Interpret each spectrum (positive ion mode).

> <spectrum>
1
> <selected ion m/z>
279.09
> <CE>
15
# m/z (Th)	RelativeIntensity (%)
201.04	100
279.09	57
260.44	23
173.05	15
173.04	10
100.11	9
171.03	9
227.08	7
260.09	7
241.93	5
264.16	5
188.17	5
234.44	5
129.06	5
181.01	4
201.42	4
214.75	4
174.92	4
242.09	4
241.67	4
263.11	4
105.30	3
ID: Composition C18H16OP+; not identified further. A better scan would help confirm this. RT = 9.7 min

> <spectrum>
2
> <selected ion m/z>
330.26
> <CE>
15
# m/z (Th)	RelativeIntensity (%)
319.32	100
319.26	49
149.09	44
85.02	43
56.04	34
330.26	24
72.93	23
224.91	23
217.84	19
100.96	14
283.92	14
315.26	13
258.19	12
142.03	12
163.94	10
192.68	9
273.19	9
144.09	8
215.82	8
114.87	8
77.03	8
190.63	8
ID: Tentative composition C18H36NO4+. The call may need more than this one scan. RT = 9.7 min

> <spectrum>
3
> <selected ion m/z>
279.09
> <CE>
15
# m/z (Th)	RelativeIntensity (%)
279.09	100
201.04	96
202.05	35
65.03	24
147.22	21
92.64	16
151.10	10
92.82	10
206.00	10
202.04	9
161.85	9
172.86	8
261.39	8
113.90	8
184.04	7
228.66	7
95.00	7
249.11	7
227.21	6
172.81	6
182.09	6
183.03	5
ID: Composition C18H16OP+; not identified further. A better scan would help confirm this. RT = 9.7 min

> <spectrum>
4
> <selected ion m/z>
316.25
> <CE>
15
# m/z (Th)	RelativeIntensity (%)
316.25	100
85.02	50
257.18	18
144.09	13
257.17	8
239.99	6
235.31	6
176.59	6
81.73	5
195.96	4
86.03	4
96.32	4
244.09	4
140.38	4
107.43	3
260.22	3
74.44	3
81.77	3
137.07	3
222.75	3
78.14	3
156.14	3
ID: Tentative composition C17H34NO4+. The call may need more than this one scan. RT = 9.8 min

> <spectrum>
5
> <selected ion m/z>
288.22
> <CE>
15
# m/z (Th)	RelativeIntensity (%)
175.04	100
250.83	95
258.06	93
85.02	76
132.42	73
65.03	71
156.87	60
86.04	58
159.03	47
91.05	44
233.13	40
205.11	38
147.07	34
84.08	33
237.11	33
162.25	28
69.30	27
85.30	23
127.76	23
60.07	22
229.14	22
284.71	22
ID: Tentative composition C15H30NO4+. The call may need more than this one scan. RT = 9.8 min

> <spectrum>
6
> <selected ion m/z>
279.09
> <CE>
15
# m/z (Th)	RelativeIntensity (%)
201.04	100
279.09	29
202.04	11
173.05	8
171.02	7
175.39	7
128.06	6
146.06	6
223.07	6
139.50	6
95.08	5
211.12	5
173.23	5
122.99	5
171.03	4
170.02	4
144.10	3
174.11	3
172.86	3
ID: Composition C18H16OP+; not identified further. A better scan would help confirm this. RT = 9.8 min

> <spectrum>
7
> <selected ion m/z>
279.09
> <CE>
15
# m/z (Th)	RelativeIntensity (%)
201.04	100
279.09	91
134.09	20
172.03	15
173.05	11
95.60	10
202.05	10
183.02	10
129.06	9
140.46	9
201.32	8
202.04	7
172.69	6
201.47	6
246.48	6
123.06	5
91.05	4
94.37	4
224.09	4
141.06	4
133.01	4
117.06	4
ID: Composition C18H16OP+; not identified further. A better scan would help confirm this. RT = 9.8 min

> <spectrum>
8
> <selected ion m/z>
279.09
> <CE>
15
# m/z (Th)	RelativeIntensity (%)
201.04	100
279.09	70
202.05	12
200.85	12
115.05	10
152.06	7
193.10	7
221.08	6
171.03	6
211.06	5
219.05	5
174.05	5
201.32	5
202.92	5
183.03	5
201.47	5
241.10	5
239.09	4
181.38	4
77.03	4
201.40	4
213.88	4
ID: Composition C18H16OP+; not identified further. A better scan would help confirm this. RT = 9.8 min

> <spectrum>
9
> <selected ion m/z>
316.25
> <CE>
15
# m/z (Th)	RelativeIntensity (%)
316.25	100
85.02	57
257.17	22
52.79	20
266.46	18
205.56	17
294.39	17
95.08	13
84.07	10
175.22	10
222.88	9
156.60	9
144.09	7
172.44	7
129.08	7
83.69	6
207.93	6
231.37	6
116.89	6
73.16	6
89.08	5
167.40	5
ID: Tentative composition C17H34NO4+. The call may need more than this one scan. RT = 9.8 min

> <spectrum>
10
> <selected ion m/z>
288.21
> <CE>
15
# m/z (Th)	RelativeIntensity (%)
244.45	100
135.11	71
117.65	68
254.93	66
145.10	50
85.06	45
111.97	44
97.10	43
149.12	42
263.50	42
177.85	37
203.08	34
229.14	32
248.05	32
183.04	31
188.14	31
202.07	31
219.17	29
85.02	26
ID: Tentative composition C15H30NO4+. The call may need more than this one scan. RT = 9.9 min

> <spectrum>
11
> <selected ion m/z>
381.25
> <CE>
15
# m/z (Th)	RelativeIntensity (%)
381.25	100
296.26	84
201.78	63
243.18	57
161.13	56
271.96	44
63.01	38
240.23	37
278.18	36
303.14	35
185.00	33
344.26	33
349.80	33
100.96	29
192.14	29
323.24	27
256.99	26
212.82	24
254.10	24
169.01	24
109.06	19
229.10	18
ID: Tentative composition C19H38KN2O3+. Another ion of the same compound would help confirm this. RT = 9.9 min

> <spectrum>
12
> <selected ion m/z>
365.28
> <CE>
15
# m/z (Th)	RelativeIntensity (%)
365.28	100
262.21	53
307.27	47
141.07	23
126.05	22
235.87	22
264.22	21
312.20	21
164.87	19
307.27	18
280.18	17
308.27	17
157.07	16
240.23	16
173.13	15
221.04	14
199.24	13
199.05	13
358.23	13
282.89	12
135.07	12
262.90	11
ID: [M+Na]+ of C19H38N2O3; probably Lauramidopropyl betaine, CCCCCCCCCCCC(=O)NCCC[N+](C)(C)CC(=O)[O-] or a near isomer. Another ion of the same compound would help confirm this. (p = 0.72). RT = 9.9 min

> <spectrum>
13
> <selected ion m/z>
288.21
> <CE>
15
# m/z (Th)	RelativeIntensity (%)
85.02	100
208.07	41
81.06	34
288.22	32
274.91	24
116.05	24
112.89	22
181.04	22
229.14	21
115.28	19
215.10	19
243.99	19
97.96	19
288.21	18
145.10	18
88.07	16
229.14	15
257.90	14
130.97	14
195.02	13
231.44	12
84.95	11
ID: Tentative composition C15H30NO4+. The call may need more than this one scan. RT = 9.9 min

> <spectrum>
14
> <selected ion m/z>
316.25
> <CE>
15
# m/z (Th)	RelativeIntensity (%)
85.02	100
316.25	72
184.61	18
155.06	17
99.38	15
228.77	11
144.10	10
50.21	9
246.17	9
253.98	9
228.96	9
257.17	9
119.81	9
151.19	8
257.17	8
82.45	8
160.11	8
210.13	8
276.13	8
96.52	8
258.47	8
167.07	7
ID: Tentative composition C17H34NO4+. The call may need more than this one scan. RT = 9.9 min

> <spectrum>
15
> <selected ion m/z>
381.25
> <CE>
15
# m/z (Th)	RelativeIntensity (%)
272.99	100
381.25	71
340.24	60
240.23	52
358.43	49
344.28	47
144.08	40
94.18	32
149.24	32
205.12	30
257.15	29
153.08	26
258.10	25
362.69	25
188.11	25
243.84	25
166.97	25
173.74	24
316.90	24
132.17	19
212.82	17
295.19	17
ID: Tentative composition C19H38KN2O3+. Another ion of the same compound would help confirm this. RT = 9.9 min

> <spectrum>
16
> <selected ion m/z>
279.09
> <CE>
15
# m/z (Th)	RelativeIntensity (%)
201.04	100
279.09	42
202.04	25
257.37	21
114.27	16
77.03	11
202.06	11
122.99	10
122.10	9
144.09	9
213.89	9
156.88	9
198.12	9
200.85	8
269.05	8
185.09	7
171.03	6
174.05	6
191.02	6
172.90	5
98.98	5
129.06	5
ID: Composition C18H16OP+; not identified further. A better scan would help confirm this. RT = 9.9 min

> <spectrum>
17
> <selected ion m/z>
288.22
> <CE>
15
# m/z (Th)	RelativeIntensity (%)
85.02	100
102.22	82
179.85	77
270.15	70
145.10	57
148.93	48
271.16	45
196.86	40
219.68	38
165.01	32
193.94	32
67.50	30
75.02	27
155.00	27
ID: Tentative composition C15H30NO4+. The call may need more than this one scan. RT = 9.9 min

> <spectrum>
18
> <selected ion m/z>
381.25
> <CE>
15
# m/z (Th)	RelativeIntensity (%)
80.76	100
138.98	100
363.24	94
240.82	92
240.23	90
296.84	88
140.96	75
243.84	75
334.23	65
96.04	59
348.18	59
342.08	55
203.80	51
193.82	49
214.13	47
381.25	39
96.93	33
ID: Tentative composition C19H38KN2O3+. Another ion of the same compound would help confirm this. RT = 9.9 min

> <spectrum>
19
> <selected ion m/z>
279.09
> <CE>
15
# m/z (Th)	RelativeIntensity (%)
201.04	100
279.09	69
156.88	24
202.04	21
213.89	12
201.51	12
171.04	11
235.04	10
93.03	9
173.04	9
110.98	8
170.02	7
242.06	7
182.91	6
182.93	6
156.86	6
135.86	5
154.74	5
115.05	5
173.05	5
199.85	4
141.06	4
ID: Composition C18H16OP+; not identified further. A better scan would help confirm this. RT = 9.9 min

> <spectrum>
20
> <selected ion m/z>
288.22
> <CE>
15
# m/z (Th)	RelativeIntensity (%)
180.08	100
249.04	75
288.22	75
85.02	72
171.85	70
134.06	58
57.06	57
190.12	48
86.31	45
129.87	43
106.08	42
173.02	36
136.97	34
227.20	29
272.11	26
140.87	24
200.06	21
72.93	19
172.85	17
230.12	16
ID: Tentative composition C15H30NO4+. The call may need more than this one scan. RT = 9.9 min

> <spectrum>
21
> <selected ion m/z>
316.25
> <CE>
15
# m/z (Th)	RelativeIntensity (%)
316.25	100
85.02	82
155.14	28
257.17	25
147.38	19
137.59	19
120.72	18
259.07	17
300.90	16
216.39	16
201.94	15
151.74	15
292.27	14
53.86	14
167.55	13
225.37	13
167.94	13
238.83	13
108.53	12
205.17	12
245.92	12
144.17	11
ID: Tentative composition C17H34NO4+. The call may need more than this one scan. RT = 9.9 min

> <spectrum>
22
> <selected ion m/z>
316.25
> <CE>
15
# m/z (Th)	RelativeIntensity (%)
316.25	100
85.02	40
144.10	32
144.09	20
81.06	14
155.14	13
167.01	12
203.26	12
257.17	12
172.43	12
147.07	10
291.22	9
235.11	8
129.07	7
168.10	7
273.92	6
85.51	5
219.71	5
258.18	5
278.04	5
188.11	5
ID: Tentative composition C17H34NO4+. The call may need more than this one scan. RT = 10.0 min

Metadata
MS platform: Waters SYNAPT G2-S
